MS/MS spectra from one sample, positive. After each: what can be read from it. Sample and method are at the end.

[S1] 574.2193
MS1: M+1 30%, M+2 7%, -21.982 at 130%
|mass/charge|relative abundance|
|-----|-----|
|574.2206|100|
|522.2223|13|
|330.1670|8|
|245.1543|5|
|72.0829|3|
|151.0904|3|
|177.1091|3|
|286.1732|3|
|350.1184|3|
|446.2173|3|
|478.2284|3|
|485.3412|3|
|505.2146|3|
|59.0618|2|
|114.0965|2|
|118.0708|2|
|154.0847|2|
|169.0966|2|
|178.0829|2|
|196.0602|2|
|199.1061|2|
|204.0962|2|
Low-mass fragments fit 72.0829 C4H10N+, 59.0618 C2H7N2+. No formula scored well. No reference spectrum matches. RT = 345 s

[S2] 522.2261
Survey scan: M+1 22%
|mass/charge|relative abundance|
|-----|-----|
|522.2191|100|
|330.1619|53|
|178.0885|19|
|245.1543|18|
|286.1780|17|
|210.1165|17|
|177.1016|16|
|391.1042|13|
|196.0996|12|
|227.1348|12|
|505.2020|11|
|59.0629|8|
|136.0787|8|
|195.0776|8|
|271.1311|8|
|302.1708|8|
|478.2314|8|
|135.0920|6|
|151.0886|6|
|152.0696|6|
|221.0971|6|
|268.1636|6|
No formula scored well. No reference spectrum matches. RT = 345 s

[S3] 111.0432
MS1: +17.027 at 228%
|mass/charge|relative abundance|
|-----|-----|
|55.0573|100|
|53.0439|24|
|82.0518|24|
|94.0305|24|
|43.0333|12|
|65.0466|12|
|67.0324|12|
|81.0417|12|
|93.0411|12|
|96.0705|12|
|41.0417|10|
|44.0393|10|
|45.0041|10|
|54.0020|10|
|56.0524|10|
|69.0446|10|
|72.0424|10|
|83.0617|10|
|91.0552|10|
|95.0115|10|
Ion formula probably C6H7O2+. This scan alone may not settle the call. Some main peaks are unassigned, so the spectrum may be mixed. RT = 346 s

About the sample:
Source: Haliotis discus hannai
MS platform: ABI Sciex 5600 TripleTOF
Treatment: 31 °C acute heat for 3 hours
Method: positive ion mode, HILIC
Acclimation: 30 °C for 62 days
Material: hepatopancreas
Sample: heat exposure: group H exposure to 31°C for 3hours; chromatography: HILIC; Acquity UPLC BEH Amide (100 x 2.1mm, 1.7µm)
Project: Metabolomics Adaptation of Juvenile Pacific Abalone Haliotis discus hannai to Heat Stress
